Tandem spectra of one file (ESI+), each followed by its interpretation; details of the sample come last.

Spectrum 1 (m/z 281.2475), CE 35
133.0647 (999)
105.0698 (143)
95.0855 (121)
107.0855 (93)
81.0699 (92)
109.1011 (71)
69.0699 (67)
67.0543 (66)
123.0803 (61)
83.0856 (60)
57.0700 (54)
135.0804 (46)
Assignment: Ion formula C18H33O2+; adduct and structure open. The spectrum may be mixed. Retention 631 s.

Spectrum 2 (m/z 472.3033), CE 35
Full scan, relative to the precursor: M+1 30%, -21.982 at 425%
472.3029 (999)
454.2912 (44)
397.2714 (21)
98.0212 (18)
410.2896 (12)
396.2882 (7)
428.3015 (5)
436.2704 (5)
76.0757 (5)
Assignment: Tentatively glycodeoxycholic acid, CC(CCC(=O)NCC(=O)O)C1CCC2C3CCC4CC(O)CCC4(C)C3CC(O)C12C (C26H43NO5, [M+Na]+). Class: Steroids and steroid derivatives. Retention 632 s.
Possible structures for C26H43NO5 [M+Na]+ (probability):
- glycodeoxycholic acid, CC(CCC(=O)NCC(=O)O)C1CCC2C3CCC4CC(O)CCC4(C)C3CC(O)C12C: 0.52
- Glycoursodeoxycholic acid, CC(CCC(=O)NCC(=O)O)C1CCC2C3C(O)CC4CC(O)CCC4(C)C3CCC12C: 0.07
- Glycohyodeoxycholic acid, CC(CCC(=O)NCC(=O)O)C1CCC2C3CC(O)C4CC(O)CCC4(C)C3CCC12C: 0.04
- none of these: 0.37
Peak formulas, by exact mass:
- 76.0757 C3H10NO+
- 98.0212 C2H5NNaO2+
- 396.2882 C24H39NNaO2+ loss of C2H4O3
- 397.2714 C24H38NaO3+ loss of C2H5NO2
- 410.2896 C23H40NO5+ loss of C3H3Na
- 472.3029 C26H43NNaO5+ precursor

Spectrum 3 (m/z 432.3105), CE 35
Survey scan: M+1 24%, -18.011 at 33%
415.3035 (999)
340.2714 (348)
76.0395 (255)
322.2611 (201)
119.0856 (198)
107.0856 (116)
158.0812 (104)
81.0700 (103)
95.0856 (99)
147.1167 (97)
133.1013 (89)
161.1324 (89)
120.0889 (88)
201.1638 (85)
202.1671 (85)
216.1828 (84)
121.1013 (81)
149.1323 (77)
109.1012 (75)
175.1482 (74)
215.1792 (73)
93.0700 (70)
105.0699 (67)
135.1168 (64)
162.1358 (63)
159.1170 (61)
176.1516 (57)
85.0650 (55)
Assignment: Best ion formula, uncertain: C26H42NO4+. Much of the strong signal is not assigned to this ion. Retention 632 s.

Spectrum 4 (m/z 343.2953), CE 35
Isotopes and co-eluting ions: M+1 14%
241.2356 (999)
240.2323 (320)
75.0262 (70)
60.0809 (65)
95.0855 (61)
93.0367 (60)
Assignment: Best ion formula, uncertain: C19H39N2O3+. Much of the strong signal is not assigned to this ion. Retention 633 s.

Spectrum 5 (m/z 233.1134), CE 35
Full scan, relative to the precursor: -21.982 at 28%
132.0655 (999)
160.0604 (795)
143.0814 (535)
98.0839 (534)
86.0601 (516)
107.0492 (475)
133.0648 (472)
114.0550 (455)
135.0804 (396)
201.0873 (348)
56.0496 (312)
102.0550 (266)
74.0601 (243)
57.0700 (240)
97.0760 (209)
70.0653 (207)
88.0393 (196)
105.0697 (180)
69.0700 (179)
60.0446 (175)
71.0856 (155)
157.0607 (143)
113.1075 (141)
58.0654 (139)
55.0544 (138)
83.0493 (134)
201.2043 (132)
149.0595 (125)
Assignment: Best ion formula, uncertain: C9H17N2O5+. Retention 635 s.
Peak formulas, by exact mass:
- 55.0544 C4H7+
- 56.0496 C3H6N+
- 57.0700 C4H9+
- 58.0654 C3H8N+
- 60.0446 C2H6NO+
- 69.0700 C5H9+
- 70.0653 C4H8N+
- 71.0856 C5H11+
- 74.0601 C3H8NO+
- 83.0493 C5H7O+
- 86.0601 C4H8NO+
- 88.0393 C3H6NO2+
- 97.0760 C5H9N2+
- 102.0550 C4H8NO2+
- 105.0697 C8H9+
- 107.0492 C7H7O+
- 113.1075 C6H13N2+
- 114.0550 C5H8NO2+
- 132.0655 C5H10NO3+
- 143.0814 C6H11N2O2+ loss of C3H6O3
- 157.0607 C6H9N2O3+ loss of C3H8O2
- 160.0604 C6H10NO4+ loss of C3H7NO
- 201.0873 C8H13N2O4+ loss of CH4O

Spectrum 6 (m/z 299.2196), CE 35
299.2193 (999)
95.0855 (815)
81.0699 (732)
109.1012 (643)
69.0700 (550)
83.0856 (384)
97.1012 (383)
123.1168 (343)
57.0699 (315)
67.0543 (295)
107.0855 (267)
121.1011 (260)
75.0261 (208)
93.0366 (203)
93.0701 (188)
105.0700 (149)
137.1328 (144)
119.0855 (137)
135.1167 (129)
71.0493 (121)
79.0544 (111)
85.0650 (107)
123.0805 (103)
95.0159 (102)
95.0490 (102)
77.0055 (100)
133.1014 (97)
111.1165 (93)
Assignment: By mass alone: 135.1167 C10H15+, 121.1011 C9H13+, 111.1165 C8H15+, 107.0855 C8H11+, 97.1012 C7H13+, 95.0855 C7H11+, 95.0490 C6H7O+, 93.0701 C7H9+, 85.0650 C5H9O+, 83.0856 C6H11+, 81.0699 C6H9+, 79.0544 C6H7+, 71.0493 C4H7O+, 69.0700 C5H9+, 67.0543 C5H7+, 57.0699 C4H9+. Formula: undetermined. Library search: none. The spectrum may be mixed. Retention 637 s.

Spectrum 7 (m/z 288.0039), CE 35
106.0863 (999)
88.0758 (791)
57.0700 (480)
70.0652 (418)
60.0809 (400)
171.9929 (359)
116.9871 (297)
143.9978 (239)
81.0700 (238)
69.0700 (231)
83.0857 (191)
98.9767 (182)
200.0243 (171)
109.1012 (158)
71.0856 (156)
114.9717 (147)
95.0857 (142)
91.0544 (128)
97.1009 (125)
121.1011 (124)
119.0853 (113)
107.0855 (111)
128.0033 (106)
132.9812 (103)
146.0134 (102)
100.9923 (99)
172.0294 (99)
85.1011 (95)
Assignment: By mass alone: 85.1011 C6H13+, 83.0857 C6H11+, 81.0700 C6H9+, 71.0856 C5H11+, 70.0652 C4H8N+, 69.0700 C5H9+, 60.0809 C3H10N+, 57.0700 C4H9+. Formula: undetermined. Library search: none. The spectrum may be mixed. Retention 637 s.

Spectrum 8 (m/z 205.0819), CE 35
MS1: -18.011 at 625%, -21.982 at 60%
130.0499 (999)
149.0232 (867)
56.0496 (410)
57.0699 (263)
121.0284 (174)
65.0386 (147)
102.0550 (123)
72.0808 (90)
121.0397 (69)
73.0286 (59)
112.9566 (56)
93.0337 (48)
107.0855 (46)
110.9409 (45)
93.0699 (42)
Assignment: Likely formula C7H12N2O5 ([M+H]+, ion C7H13N2O5+). Class: Carboxylic acids and derivatives. Retention 639 s.
Possible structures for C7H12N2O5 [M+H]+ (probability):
- O=CN(CCNCC(=O)O)CC(=O)O (in silico): 0.18
- glycyl-glutamate, NCC(=O)NC(CCC(=O)O)C(=O)O: 0.04
- none of these: 0.78
Peak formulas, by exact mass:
- 56.0496 C3H6N+
- 57.0699 C4H9+
- 65.0386 C5H5+
- 72.0808 C4H10N+
- 73.0286 C3H5O2+
- 93.0337 C6H5O+
- 102.0550 C4H8NO2+
- 121.0397 C6H5N2O+ loss of CH8O4
- 130.0499 C5H8NO3+ loss of C2H5NO2

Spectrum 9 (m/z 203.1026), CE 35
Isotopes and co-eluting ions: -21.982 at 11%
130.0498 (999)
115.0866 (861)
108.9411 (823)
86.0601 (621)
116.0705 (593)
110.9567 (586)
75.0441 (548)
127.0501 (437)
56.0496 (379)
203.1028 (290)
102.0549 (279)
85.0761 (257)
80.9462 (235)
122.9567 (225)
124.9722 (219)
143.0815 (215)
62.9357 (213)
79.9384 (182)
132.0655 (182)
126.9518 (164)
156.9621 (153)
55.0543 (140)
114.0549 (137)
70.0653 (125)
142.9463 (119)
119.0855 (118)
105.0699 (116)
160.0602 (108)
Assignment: Best ion formula, uncertain: C8H15N2O4+. This spectrum alone may not be enough to confirm it. Retention 641 s.
Peak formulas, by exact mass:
- 55.0543 C4H7+
- 56.0496 C3H6N+
- 70.0653 C4H8N+
- 75.0441 C3H7O2+
- 85.0761 C4H9N2+
- 86.0601 C4H8NO+
- 102.0549 C4H8NO2+
- 114.0549 C5H8NO2+ loss of C3H7NO2
- 115.0866 C5H11N2O+ loss of C3H4O3
- 116.0705 C5H10NO2+ loss of C3H5NO2
- 127.0501 C5H7N2O2+ loss of C3H8O2
- 130.0498 C5H8NO3+ loss of C3H7NO
- 132.0655 C5H10NO3+ loss of C3H5NO
- 143.0815 C6H11N2O2+ loss of C2H4O2
- 160.0602 C6H10NO4+ loss of C2H5N
- 203.1028 C8H15N2O4+ precursor

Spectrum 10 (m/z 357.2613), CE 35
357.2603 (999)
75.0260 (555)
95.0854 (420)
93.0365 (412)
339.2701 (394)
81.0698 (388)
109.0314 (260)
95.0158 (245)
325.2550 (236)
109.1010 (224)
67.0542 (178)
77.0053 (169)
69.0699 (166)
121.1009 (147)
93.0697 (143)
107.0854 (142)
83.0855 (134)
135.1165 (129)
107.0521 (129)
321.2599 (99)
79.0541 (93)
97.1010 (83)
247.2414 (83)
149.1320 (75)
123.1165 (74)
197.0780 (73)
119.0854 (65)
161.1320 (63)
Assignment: Ion formula C18H38NaO5+; adduct and structure open. This ion alone may not settle the call. The spectrum may be mixed. Retention 641 s.

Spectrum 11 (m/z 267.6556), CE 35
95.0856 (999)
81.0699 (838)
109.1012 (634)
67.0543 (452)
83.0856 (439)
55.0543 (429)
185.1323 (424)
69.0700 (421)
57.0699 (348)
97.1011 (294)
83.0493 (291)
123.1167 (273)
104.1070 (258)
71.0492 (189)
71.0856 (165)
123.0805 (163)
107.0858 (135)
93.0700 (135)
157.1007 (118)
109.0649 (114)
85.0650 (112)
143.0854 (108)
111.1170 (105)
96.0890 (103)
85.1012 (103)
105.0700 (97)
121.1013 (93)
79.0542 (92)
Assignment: By mass alone: 67.0543 C5H7+, 57.0699 C4H9+, 55.0543 C4H7+. Formula: undetermined. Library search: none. The spectrum may be mixed. Retention 641 s.

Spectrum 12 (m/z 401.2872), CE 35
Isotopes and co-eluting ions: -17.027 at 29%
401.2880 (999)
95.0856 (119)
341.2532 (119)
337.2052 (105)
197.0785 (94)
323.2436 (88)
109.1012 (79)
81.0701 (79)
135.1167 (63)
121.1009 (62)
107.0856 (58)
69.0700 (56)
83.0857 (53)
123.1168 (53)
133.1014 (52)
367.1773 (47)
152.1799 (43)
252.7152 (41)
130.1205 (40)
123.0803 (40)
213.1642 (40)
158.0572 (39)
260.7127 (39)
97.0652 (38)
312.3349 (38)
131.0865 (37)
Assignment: Best ion formula, uncertain: C18H37N6O4+. This spectrum alone may not be enough to confirm it. Retention 642 s.
Peak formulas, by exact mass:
- 69.0700 C5H9+
- 81.0701 C6H9+
- 83.0857 C6H11+
- 95.0856 C7H11+
- 97.0652 C6H9O+
- 107.0856 C8H11+
- 109.1012 C8H13+
- 121.1009 C9H13+
- 123.0803 C8H11O+
- 123.1168 C9H15+
- 131.0865 C10H11+
- 133.1014 C10H13+
- 135.1167 C10H15+
- 197.0785 C6H9N6O2+
- 323.2436 C17H31N4O2+ loss of CH6N2O2
- 401.2880 C18H37N6O4+ precursor

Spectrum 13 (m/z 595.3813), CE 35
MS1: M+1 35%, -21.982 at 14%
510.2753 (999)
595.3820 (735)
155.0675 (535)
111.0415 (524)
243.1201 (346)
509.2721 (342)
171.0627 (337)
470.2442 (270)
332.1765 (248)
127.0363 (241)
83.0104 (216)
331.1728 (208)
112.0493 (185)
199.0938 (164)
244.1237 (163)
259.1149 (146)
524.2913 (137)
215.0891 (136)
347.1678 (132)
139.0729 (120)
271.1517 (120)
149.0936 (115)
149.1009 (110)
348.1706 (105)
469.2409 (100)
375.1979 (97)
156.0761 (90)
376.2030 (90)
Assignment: Likely formula C31H56O9 ([M+Na]+, ion C31H56NaO9+). Class: Benzene and substituted derivatives. A better scan would help confirm this. Retention 644 s.
Possible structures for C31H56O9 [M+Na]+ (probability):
- CCCCCCC(C)(C)c1ccc(OCCOCCOCCOCCOCCOCCOCCOCCO)cc1: 0.31
- CCC(C)(C)CC(C)(C)c1ccc(OCCOCCOCCOCCOCCOCCOCCOCCO)cc1 (in silico): 0.03
- none of these: 0.66
Peak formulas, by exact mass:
- 83.0104 C2H4NaO2+
- 111.0415 C4H8NaO2+
- 127.0363 C4H8NaO3+
- 139.0729 C6H12NaO2+
- 149.0936 C8H14NaO+
- 155.0675 C6H12NaO3+
- 171.0627 C6H12NaO4+
- 199.0938 C8H16NaO4+
- 215.0891 C8H16NaO5+
- 243.1201 C10H20NaO5+
- 259.1149 C10H20NaO6+
- 271.1517 C12H24NaO5+
- 331.1728 C14H28NaO7+
- 347.1678 C14H28NaO8+
- 469.2409 C22H38NaO9+
- 509.2721 C25H42NaO9+ loss of C6H14
- 595.3820 C31H56NaO9+ precursor

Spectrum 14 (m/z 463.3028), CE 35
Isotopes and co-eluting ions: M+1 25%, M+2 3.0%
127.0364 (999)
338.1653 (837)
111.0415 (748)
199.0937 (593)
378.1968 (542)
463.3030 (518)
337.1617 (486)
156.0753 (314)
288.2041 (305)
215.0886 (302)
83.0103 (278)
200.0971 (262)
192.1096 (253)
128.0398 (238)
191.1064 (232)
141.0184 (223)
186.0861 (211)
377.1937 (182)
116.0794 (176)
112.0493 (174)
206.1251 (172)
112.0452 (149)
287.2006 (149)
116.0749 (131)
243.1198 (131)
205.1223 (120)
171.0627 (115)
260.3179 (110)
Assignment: Best ion formula, uncertain: C25H44NaO6+. This ion alone may not settle the call. Retention 644 s.
Peak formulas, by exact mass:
- 83.0103 C2H4NaO2+
- 111.0415 C4H8NaO2+
- 127.0364 C4H8NaO3+
- 141.0184 C6H5O4+
- 171.0627 C6H12NaO4+
- 191.1064 C12H15O2+
- 199.0937 C8H16NaO4+
- 205.1223 C13H17O2+
- 215.0886 C8H16NaO5+
- 243.1198 C10H20NaO5+
- 337.1617 C16H26NaO6+
- 377.1937 C19H30NaO6+ loss of C6H14
- 463.3030 C25H44NaO6+ precursor

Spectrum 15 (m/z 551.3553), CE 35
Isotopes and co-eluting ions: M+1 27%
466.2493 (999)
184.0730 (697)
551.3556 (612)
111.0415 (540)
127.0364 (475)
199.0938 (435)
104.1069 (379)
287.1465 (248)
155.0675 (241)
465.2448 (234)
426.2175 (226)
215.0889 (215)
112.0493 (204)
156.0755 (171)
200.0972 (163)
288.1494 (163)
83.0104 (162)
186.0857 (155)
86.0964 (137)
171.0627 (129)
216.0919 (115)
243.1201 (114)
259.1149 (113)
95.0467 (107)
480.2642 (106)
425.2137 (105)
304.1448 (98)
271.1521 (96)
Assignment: By mass alone: 104.1069 C5H14NO+, 86.0964 C5H12N+. Formula: undetermined. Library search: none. Retention 645 s.

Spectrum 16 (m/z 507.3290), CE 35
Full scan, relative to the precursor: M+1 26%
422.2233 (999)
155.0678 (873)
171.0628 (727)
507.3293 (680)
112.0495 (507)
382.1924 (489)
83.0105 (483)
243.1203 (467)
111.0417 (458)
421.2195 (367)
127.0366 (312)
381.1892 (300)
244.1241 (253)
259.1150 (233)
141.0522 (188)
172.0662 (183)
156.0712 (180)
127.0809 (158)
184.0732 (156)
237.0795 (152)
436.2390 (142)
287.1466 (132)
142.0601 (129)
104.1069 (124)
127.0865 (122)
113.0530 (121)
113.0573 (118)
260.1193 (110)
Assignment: Likely formula C27H48O7 ([M+Na]+, ion C27H48NaO7+). A better scan would help confirm this. Retention 645 s.
Possible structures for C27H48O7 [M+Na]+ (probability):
- CCCCCCC(C)(C)c1ccc(OCCOCCOCCOCCOCCOCCO)cc1: 0.39
- none of these: 0.61
Peak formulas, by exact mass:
- 83.0105 C2H4NaO2+
- 111.0417 C4H8NaO2+
- 113.0573 C4H10NaO2+
- 127.0366 C4H8NaO3+
- 141.0522 C5H10NaO3+
- 155.0678 C6H12NaO3+
- 171.0628 C6H12NaO4+
- 184.0732 C9H12O4+•
- 243.1203 C10H20NaO5+
- 259.1150 C10H20NaO6+
- 287.1466 C12H24NaO6+
- 381.1892 C18H30NaO7+
- 421.2195 C21H34NaO7+ loss of C6H14
- 507.3293 C27H48NaO7+ precursor

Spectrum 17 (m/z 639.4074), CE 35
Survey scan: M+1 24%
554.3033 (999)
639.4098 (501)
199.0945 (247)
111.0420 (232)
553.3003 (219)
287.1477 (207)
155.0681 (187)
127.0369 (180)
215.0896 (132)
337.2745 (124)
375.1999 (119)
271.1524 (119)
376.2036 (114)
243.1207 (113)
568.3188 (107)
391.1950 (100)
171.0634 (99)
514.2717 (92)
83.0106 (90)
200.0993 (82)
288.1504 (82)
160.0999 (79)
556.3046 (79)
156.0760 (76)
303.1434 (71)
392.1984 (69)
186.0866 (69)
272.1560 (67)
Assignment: Best ion formula, uncertain: C33H60NaO10+. Retention 645 s.
Peak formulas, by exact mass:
- 83.0106 C2H4NaO2+
- 111.0420 C4H8NaO2+
- 127.0369 C4H8NaO3+
- 155.0681 C6H12NaO3+
- 171.0634 C6H12NaO4+
- 199.0945 C8H16NaO4+
- 215.0896 C8H16NaO5+
- 243.1207 C10H20NaO5+
- 271.1524 C12H24NaO5+
- 303.1434 C14H23O7+
- 337.2745 C21H37O3+
- 375.1999 C16H32NaO8+
- 391.1950 C16H32NaO9+
- 553.3003 C27H46NaO10+ loss of C6H14
- 639.4098 C33H60NaO10+ precursor

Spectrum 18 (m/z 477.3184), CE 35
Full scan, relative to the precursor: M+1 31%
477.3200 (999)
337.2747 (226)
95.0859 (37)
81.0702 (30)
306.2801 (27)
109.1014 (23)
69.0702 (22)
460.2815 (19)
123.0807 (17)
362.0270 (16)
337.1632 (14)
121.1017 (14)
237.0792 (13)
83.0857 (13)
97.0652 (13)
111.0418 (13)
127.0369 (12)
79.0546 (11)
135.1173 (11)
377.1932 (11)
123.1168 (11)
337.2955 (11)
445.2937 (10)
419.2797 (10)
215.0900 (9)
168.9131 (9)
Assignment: By mass alone: 123.0807 C8H11O+, 121.1017 C9H13+, 109.1014 C8H13+, 97.0652 C6H9O+, 95.0859 C7H11+, 83.0857 C6H11+, 81.0702 C6H9+, 69.0702 C5H9+. Ranked ion formulas (unconfirmed): C26H46NaO6+ (score 0.08, explains 81%). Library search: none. Retention 650 s.

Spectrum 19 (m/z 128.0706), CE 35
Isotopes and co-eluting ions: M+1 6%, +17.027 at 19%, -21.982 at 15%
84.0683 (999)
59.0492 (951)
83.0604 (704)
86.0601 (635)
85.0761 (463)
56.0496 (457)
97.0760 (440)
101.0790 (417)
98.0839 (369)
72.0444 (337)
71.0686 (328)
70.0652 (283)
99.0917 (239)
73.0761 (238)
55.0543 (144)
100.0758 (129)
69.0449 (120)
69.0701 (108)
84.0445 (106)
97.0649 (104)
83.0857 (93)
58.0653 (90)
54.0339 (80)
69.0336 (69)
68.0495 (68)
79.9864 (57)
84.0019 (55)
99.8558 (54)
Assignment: Likely formula C6H9NO2 ([M+H]+, ion C6H10NO2+). Much of the strong signal is not assigned to this ion. Retention 653 s.

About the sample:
Acquired on: Thermo Orbitrap ID-X tribrid
Run type: pooled QC
Run details: chromatography: Reversed phase; Thermo Accucore C18 (100 2.1mm, 2.6um); material: Blood (plasma)
Project: Metabolomics of COVID patients
